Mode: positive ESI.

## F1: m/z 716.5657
**Vs (>70%)** 264.268 [C18H34N+]
**M (10-30%)** 252.268 [C17H34N+]	265.270	282.280	518.494	536.504 [C34H66NO3+]	537.503 [C38H65O+]
**W (<10%)** 142.935	247.245	253.274	266.285	272.252	506.487	519.504
Result: C40H78NO9+; most likely C40H77NO9 as [M+H]+. No structure assigned. Likely class: Sphingolipids. This scan alone may not settle the call. Retention 9.7 min.

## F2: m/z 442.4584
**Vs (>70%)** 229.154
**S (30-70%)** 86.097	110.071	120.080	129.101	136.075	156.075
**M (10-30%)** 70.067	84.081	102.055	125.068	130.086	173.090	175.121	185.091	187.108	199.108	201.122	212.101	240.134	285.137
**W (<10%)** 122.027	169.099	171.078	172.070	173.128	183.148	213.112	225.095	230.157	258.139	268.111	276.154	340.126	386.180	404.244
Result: Fragments with one fitting formula: 110.071 C5H8N3+, 102.055 C4H8NO2+, 84.081 C5H10N+. Often a marker: 110.071 (histidine immonium); isomers are possible. Retention 2.8 min.

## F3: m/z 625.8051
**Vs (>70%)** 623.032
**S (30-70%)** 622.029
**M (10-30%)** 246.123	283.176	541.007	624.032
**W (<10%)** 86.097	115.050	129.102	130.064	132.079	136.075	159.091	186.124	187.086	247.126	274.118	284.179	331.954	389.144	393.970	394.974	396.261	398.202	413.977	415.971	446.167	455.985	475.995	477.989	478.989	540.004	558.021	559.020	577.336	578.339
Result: Fragments with one fitting formula: 159.091 C10H11N2+, 136.075 C8H10NO+. Retention 3.7 min.

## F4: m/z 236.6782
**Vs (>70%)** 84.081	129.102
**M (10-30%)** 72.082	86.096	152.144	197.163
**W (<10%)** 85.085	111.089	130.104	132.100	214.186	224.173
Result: Unknown. Retention 3.0 min.

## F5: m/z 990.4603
**Vs (>70%)** 990.458 [C48H64N9O14+ precursor]
**M (10-30%)** 129.102 [C6H13N2O+]	186.123 [C8H16N3O2+]	261.122 [C14H17N2O3+]	273.154 [C11H21N4O4+]	387.167	696.336	697.339	825.376
**W (<10%)** 120.081	262.129	274.155	293.115	330.145	348.156	388.166	405.175	420.224	436.225	515.259	533.272	534.272	565.265	586.288	587.286	643.309	644.310	668.342	678.322	712.331	713.323	730.345	826.385	877.410	878.422	972.445 [C48H62N9O13+ (H2O lost)]
Result: Best ion formula, uncertain: C48H64N9O14+. Retention 3.8 min.

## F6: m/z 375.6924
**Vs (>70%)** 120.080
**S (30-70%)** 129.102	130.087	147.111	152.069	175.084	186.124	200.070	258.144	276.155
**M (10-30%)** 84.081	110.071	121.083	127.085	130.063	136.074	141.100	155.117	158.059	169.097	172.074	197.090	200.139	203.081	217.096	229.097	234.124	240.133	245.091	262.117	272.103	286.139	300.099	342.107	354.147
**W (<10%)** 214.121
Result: Fragments with one fitting formula: 169.097 C8H13N2O2+, 129.102 C6H13N2O+, 84.081 C5H10N+. Often a marker: 84.081 (lysine or pipecolate immonium); isomers are possible. Retention 2.3 min.

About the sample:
Species: Mus musculus
Acquired on: impact
Preparation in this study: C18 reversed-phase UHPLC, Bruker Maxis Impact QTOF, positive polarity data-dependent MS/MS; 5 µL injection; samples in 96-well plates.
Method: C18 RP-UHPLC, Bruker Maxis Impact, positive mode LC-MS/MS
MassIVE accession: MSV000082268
